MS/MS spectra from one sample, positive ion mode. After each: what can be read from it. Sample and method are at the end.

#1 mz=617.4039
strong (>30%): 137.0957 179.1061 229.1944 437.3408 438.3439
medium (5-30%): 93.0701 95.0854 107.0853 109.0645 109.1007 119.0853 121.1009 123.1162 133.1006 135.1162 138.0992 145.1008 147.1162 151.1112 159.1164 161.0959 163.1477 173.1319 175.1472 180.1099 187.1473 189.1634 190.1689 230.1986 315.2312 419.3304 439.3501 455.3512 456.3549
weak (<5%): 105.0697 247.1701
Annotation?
Best ion formula, uncertain: C36H57O8+. RT = 9.3 min.
Peak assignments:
  93.0701 = C7H9+
  95.0854 = C7H11+
  105.0697 = C8H9+
  107.0853 = C8H11+
  109.0645 = C7H9O+
  109.1007 = C8H13+
  119.0853 = C9H11+
  121.1009 = C9H13+
  123.1162 = C9H15+
  133.1006 = C10H13+
  135.1162 = C10H15+
  137.0957 = C9H13O+
  145.1008 = C11H13+
  147.1162 = C11H15+
  151.1112 = C10H15O+
  159.1164 = C12H15+
  161.0959 = C11H13O+
  163.1477 = C12H19+
  173.1319 = C13H17+
  175.1472 = C13H19+
  179.1061 = C11H15O2+
  187.1473 = C14H19+
  189.1634 = C14H21+
  229.1944 = C17H25+
  247.1701 = C16H23O2+
  315.2312 = C21H31O2+
  419.3304 = C30H43O+ (loss of C6H14O7)
  437.3408 = C30H45O2+ (loss of C6H12O6)
  455.3512 = C30H47O3+ (loss of C6H10O5)

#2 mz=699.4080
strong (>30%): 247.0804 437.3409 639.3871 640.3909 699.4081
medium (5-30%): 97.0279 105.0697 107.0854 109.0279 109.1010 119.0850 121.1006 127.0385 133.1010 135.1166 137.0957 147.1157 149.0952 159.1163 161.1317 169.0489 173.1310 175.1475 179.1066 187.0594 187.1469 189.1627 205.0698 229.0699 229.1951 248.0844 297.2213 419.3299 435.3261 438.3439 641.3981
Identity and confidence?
Best ion formula, uncertain: C40H59O10+. This ion alone may not settle the call. RT = 9.2 min.
Peak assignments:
  97.0279 = C5H5O2+
  105.0697 = C8H9+
  107.0854 = C8H11+
  109.0279 = C6H5O2+
  109.1010 = C8H13+
  119.0850 = C9H11+
  121.1006 = C9H13+
  127.0385 = C6H7O3+
  133.1010 = C10H13+
  135.1166 = C10H15+
  137.0957 = C9H13O+
  147.1157 = C11H15+
  149.0952 = C10H13O+
  159.1163 = C12H15+
  161.1317 = C12H17+
  169.0489 = C8H9O4+
  173.1310 = C13H17+
  175.1475 = C13H19+
  179.1066 = C11H15O2+
  187.0594 = C8H11O5+
  187.1469 = C14H19+
  189.1627 = C14H21+
  205.0698 = C8H13O6+
  229.0699 = C10H13O6+
  229.1951 = C17H25+
  247.0804 = C10H15O7+
  297.2213 = C21H29O+
  419.3299 = C30H43O+
  435.3261 = C30H43O2+
  437.3409 = C30H45O2+
  639.3871 = C38H55O8+ (loss of C2H4O2)
  641.3981 = C38H57O8+ (loss of C2H2O2)
  699.4081 = C40H59O10+ precursor

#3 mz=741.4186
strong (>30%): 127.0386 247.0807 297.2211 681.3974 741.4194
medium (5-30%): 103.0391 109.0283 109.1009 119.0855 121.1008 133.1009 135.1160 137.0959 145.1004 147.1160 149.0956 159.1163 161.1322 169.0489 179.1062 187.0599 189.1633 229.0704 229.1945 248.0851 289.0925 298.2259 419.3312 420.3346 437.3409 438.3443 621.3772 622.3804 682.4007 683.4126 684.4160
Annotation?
Ion C40H62NaO11+, likely [M+Na]+ of C40H62O11; structure open. This scan alone may not settle the call. RT = 9.4 min.
Peak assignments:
  103.0391 = C4H7O3+
  109.0283 = C6H5O2+
  109.1009 = C8H13+
  119.0855 = C9H11+
  121.1008 = C9H13+
  127.0386 = C6H7O3+
  133.1009 = C10H13+
  135.1160 = C10H15+
  137.0959 = C9H13O+
  145.1004 = C11H13+
  147.1160 = C11H15+
  149.0956 = C10H13O+
  159.1163 = C12H15+
  161.1322 = C12H17+
  169.0489 = C8H9O4+
  179.1062 = C11H15O2+
  187.0599 = C8H11O5+
  189.1633 = C14H21+
  229.0704 = C10H13O6+
  229.1945 = C17H25+
  247.0807 = C10H15O7+
  289.0925 = C12H17O8+
  297.2211 = C21H29O+
  419.3312 = C30H43O+
  741.4194 = C40H62NaO11+ precursor
Candidates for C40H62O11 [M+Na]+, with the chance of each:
  0.10 Pouoside I, C=C1CCC(OC2OC(CO)C(O)C(O)C2O)C(C)(C)C1CCC(C)=CCC(C=C(C)C(CC1C(C)=CCC(=O)C1(C)C)OC(C)=O)OC(C)=O
  0.90 something else

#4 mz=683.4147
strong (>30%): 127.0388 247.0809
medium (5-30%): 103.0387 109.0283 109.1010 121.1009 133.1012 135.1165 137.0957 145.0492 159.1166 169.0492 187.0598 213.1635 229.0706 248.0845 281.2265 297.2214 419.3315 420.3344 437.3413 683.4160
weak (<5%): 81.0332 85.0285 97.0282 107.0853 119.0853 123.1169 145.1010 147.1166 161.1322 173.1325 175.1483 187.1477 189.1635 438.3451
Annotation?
Best ion formula, uncertain: C40H59O9+. RT = 9.4 min.
Peak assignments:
  81.0332 = C5H5O+
  85.0285 = C4H5O2+
  103.0387 = C4H7O3+
  107.0853 = C8H11+
  109.0283 = C6H5O2+
  109.1010 = C8H13+
  119.0853 = C9H11+
  121.1009 = C9H13+
  127.0388 = C6H7O3+
  133.1012 = C10H13+
  135.1165 = C10H15+
  137.0957 = C9H13O+
  145.0492 = C6H9O4+
  159.1166 = C12H15+
  169.0492 = C8H9O4+
  187.0598 = C8H11O5+
  189.1635 = C14H21+
  213.1635 = C16H21+
  229.0706 = C10H13O6+
  247.0809 = C10H15O7+
  281.2265 = C21H29+
  297.2214 = C21H29O+
  419.3315 = C30H43O+
  437.3413 = C30H45O2+
  683.4160 = C40H59O9+ precursor

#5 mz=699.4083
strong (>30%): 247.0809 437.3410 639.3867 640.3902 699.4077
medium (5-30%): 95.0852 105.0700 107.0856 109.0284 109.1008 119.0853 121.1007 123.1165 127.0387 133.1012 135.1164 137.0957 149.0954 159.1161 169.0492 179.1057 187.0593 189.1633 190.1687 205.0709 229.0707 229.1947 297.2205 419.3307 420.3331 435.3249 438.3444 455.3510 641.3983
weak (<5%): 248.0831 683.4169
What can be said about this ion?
Best ion formula, uncertain: C40H59O10+. This ion alone may not settle the call. RT = 9.2 min.
Peak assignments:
  95.0852 = C7H11+
  105.0700 = C8H9+
  107.0856 = C8H11+
  109.0284 = C6H5O2+
  109.1008 = C8H13+
  119.0853 = C9H11+
  121.1007 = C9H13+
  123.1165 = C9H15+
  127.0387 = C6H7O3+
  133.1012 = C10H13+
  135.1164 = C10H15+
  137.0957 = C9H13O+
  149.0954 = C10H13O+
  159.1161 = C12H15+
  169.0492 = C8H9O4+
  179.1057 = C11H15O2+
  187.0593 = C8H11O5+
  189.1633 = C14H21+
  205.0709 = C8H13O6+
  229.0707 = C10H13O6+
  229.1947 = C17H25+
  247.0809 = C10H15O7+
  297.2205 = C21H29O+
  419.3307 = C30H43O+
  435.3249 = C30H43O2+
  437.3410 = C30H45O2+
  455.3510 = C30H47O3+
  639.3867 = C38H55O8+ (loss of C2H4O2)
  641.3983 = C38H57O8+ (loss of C2H2O2)
  699.4077 = C40H59O10+ precursor

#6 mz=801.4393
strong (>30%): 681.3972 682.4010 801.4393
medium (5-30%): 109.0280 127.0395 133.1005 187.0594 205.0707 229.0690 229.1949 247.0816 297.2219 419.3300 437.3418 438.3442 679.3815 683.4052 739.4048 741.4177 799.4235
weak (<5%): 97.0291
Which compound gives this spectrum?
Ion C42H66NaO13+, likely [M+Na]+ of C42H66O13; structure open. RT = 9.4 min.
Peak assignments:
  97.0291 = C5H5O2+
  109.0280 = C6H5O2+
  127.0395 = C6H7O3+
  133.1005 = C10H13+
  187.0594 = C8H11O5+
  205.0707 = C8H13O6+
  229.1949 = C17H25+
  247.0816 = C10H15O7+
  297.2219 = C21H29O+
  437.3418 = C30H45O2+
  801.4393 = C42H66NaO13+ precursor

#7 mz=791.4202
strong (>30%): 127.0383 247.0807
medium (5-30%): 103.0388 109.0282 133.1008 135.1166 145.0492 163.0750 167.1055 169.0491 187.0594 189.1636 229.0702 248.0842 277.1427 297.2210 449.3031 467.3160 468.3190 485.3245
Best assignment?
Ion C42H63O14+, likely [M+H]+ of C42H62O14; structure open. RT = 9.3 min.
Peak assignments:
  103.0388 = C4H7O3+
  109.0282 = C6H5O2+
  127.0383 = C6H7O3+
  133.1008 = C10H13+
  135.1166 = C10H15+
  145.0492 = C6H9O4+
  163.0750 = C10H11O2+
  167.1055 = C10H15O2+
  169.0491 = C8H9O4+
  187.0594 = C8H11O5+
  189.1636 = C14H21+
  229.0702 = C10H13O6+
  247.0807 = C10H15O7+
  277.1427 = C16H21O4+
  297.2210 = C21H29O+
  449.3031 = C30H41O3+
  467.3160 = C30H43O4+
  485.3245 = C30H45O5+

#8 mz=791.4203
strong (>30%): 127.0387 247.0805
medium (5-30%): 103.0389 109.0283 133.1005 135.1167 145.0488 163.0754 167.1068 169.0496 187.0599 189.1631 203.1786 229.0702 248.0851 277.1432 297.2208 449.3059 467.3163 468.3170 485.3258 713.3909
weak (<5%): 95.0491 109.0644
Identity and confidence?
Ion C42H63O14+, likely [M+H]+ of C42H62O14; structure open. RT = 9.2 min.
Peak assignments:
  95.0491 = C6H7O+
  103.0389 = C4H7O3+
  109.0283 = C6H5O2+
  109.0644 = C7H9O+
  127.0387 = C6H7O3+
  133.1005 = C10H13+
  135.1167 = C10H15+
  145.0488 = C6H9O4+
  163.0754 = C10H11O2+
  167.1068 = C10H15O2+
  169.0496 = C8H9O4+
  187.0599 = C8H11O5+
  189.1631 = C14H21+
  203.1786 = C15H23+
  229.0702 = C10H13O6+
  247.0805 = C10H15O7+
  277.1432 = C16H21O4+
  297.2208 = C21H29O+
  449.3059 = C30H41O3+
  467.3163 = C30H43O4+
  485.3258 = C30H45O5+
  713.3909 = C40H57O11+ (loss of C2H6O3)

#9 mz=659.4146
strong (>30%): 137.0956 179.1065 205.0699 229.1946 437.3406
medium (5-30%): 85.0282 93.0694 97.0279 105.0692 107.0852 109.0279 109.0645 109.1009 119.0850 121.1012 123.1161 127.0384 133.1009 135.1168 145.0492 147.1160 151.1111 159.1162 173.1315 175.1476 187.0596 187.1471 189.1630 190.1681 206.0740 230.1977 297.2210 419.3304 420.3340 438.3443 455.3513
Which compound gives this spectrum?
Ion C38H59O9+, likely [M+H]+ of C38H58O9; structure open. RT = 9.4 min.
Peak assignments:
  85.0282 = C4H5O2+
  93.0694 = C7H9+
  97.0279 = C5H5O2+
  105.0692 = C8H9+
  107.0852 = C8H11+
  109.0279 = C6H5O2+
  109.0645 = C7H9O+
  109.1009 = C8H13+
  119.0850 = C9H11+
  121.1012 = C9H13+
  123.1161 = C9H15+
  127.0384 = C6H7O3+
  133.1009 = C10H13+
  135.1168 = C10H15+
  137.0956 = C9H13O+
  145.0492 = C6H9O4+
  147.1160 = C11H15+
  151.1111 = C10H15O+
  159.1162 = C12H15+
  173.1315 = C13H17+
  175.1476 = C13H19+
  179.1065 = C11H15O2+
  187.0596 = C8H11O5+
  187.1471 = C14H19+
  189.1630 = C14H21+
  205.0699 = C8H13O6+
  229.1946 = C17H25+
  297.2210 = C21H29O+
  419.3304 = C30H43O+
  437.3406 = C30H45O2+
  455.3513 = C30H47O3+

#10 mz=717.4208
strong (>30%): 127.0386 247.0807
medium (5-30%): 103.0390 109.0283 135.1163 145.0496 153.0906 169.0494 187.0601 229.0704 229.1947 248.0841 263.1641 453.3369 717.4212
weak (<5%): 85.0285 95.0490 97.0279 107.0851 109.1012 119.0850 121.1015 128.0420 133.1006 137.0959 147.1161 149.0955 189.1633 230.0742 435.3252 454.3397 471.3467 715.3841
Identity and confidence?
Ion C40H61O11+, likely [M+H]+ of C40H60O11; structure open. RT = 9.3 min.
Peak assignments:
  103.0390 = C4H7O3+
  109.0283 = C6H5O2+
  127.0386 = C6H7O3+
  135.1163 = C10H15+
  145.0496 = C6H9O4+
  153.0906 = C9H13O2+
  169.0494 = C8H9O4+
  187.0601 = C8H11O5+
  229.0704 = C10H13O6+
  229.1947 = C17H25+
  247.0807 = C10H15O7+
  263.1641 = C16H23O3+
  453.3369 = C30H45O3+
  717.4212 = C40H61O11+ precursor

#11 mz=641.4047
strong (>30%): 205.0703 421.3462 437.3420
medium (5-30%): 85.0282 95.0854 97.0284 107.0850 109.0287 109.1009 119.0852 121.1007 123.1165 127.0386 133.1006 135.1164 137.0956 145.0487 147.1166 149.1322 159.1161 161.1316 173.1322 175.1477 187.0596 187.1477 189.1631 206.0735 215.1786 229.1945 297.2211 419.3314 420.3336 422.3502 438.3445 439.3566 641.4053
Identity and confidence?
Best ion formula, uncertain: C38H57O8+. RT = 9.4 min.
Peak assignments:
  85.0282 = C4H5O2+
  95.0854 = C7H11+
  97.0284 = C5H5O2+
  107.0850 = C8H11+
  109.0287 = C6H5O2+
  109.1009 = C8H13+
  119.0852 = C9H11+
  121.1007 = C9H13+
  123.1165 = C9H15+
  127.0386 = C6H7O3+
  133.1006 = C10H13+
  135.1164 = C10H15+
  137.0956 = C9H13O+
  145.0487 = C6H9O4+
  147.1166 = C11H15+
  149.1322 = C11H17+
  159.1161 = C12H15+
  161.1316 = C12H17+
  173.1322 = C13H17+
  175.1477 = C13H19+
  187.0596 = C8H11O5+
  187.1477 = C14H19+
  189.1631 = C14H21+
  205.0703 = C8H13O6+
  215.1786 = C16H23+
  229.1945 = C17H25+
  297.2211 = C21H29O+
  419.3314 = C30H43O+
  421.3462 = C30H45O+
  437.3420 = C30H45O2+
  439.3566 = C30H47O2+
  641.4053 = C38H57O8+ precursor

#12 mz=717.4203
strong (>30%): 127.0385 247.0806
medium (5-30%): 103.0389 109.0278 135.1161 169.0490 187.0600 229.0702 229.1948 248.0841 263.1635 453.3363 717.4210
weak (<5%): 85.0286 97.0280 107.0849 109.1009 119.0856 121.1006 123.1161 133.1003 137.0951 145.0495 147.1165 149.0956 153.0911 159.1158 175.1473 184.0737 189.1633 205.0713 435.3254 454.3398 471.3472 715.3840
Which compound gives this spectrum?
Ion C40H61O11+, likely [M+H]+ of C40H60O11; structure open. RT = 9.3 min.
Peak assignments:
  103.0389 = C4H7O3+
  109.0278 = C6H5O2+
  127.0385 = C6H7O3+
  133.1003 = C10H13+
  135.1161 = C10H15+
  145.0495 = C6H9O4+
  169.0490 = C8H9O4+
  187.0600 = C8H11O5+
  229.0702 = C10H13O6+
  229.1948 = C17H25+
  247.0806 = C10H15O7+
  263.1635 = C16H23O3+
  435.3254 = C30H43O2+
  453.3363 = C30H45O3+
  717.4210 = C40H61O11+ precursor

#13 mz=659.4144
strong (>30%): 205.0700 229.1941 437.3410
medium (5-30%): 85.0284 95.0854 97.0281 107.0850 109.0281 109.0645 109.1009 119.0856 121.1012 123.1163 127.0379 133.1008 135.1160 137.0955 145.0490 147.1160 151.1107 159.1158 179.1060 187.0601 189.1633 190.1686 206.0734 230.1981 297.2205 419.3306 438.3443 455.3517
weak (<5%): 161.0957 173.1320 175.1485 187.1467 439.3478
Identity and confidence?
Ion C38H59O9+, likely [M+H]+ of C38H58O9; structure open. RT = 9.4 min.
Peak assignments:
  85.0284 = C4H5O2+
  95.0854 = C7H11+
  97.0281 = C5H5O2+
  107.0850 = C8H11+
  109.0281 = C6H5O2+
  109.0645 = C7H9O+
  109.1009 = C8H13+
  119.0856 = C9H11+
  121.1012 = C9H13+
  123.1163 = C9H15+
  127.0379 = C6H7O3+
  133.1008 = C10H13+
  135.1160 = C10H15+
  137.0955 = C9H13O+
  145.0490 = C6H9O4+
  147.1160 = C11H15+
  151.1107 = C10H15O+
  159.1158 = C12H15+
  161.0957 = C11H13O+
  173.1320 = C13H17+
  175.1485 = C13H19+
  179.1060 = C11H15O2+
  187.0601 = C8H11O5+
  187.1467 = C14H19+
  189.1633 = C14H21+
  205.0700 = C8H13O6+
  229.1941 = C17H25+
  297.2205 = C21H29O+
  419.3306 = C30H43O+
  437.3410 = C30H45O2+
  455.3517 = C30H47O3+

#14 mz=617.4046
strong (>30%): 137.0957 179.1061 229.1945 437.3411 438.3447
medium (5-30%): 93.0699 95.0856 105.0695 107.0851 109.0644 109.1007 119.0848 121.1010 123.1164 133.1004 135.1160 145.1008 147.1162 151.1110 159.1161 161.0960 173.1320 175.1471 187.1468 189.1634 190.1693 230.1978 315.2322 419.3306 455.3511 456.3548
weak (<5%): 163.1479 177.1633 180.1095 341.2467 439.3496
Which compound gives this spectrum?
Best ion formula, uncertain: C36H57O8+. RT = 9.3 min.
Peak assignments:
  93.0699 = C7H9+
  95.0856 = C7H11+
  105.0695 = C8H9+
  107.0851 = C8H11+
  109.0644 = C7H9O+
  109.1007 = C8H13+
  119.0848 = C9H11+
  121.1010 = C9H13+
  123.1164 = C9H15+
  133.1004 = C10H13+
  135.1160 = C10H15+
  137.0957 = C9H13O+
  145.1008 = C11H13+
  147.1162 = C11H15+
  151.1110 = C10H15O+
  159.1161 = C12H15+
  161.0960 = C11H13O+
  163.1479 = C12H19+
  173.1320 = C13H17+
  175.1471 = C13H19+
  177.1633 = C13H21+
  179.1061 = C11H15O2+
  187.1468 = C14H19+
  189.1634 = C14H21+
  229.1945 = C17H25+
  315.2322 = C21H31O2+
  341.2467 = C23H33O2+
  419.3306 = C30H43O+ (loss of C6H14O7)
  437.3411 = C30H45O2+ (loss of C6H12O6)
  455.3511 = C30H47O3+ (loss of C6H10O5)

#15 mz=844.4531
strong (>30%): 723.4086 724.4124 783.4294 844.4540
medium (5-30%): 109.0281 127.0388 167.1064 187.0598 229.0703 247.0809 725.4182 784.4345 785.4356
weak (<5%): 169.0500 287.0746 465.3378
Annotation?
Ion C44H68NaO14+, likely [M+Na]+ of C44H68O14; structure open. Class: Prenol lipids. What was isolated is the M+1 isotope of that ion. RT = 9.3 min

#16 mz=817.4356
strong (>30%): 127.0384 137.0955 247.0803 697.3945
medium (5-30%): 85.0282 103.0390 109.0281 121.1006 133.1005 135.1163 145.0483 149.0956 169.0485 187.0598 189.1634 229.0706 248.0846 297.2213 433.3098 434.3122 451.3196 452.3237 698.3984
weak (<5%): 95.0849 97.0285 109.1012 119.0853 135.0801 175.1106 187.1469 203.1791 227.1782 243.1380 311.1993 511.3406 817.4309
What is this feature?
Best ion formula, uncertain: C44H65O14+. RT = 9.2 min.
Peak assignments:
  85.0282 = C4H5O2+
  95.0849 = C7H11+
  103.0390 = C4H7O3+
  109.0281 = C6H5O2+
  121.1006 = C9H13+
  127.0384 = C6H7O3+
  133.1005 = C10H13+
  135.0801 = C9H11O+
  135.1163 = C10H15+
  137.0955 = C9H13O+
  145.0483 = C6H9O4+
  149.0956 = C10H13O+
  169.0485 = C8H9O4+
  187.0598 = C8H11O5+
  189.1634 = C14H21+
  203.1791 = C15H23+
  229.0706 = C10H13O6+
  247.0803 = C10H15O7+
  297.2213 = C21H29O+
  311.1993 = C21H27O2+
  433.3098 = C30H41O2+
  451.3196 = C30H43O3+
  511.3406 = C32H47O5+
  697.3945 = C40H57O10+ (loss of C4H8O4)
  817.4309 = C44H65O14+ precursor

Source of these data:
Source: Melophlus (sponge)
Method: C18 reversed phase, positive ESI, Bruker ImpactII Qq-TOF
Extract: dichloromethane-methanol (1:1)
Setting: Guam
Material: frozen sponge tissue
Study: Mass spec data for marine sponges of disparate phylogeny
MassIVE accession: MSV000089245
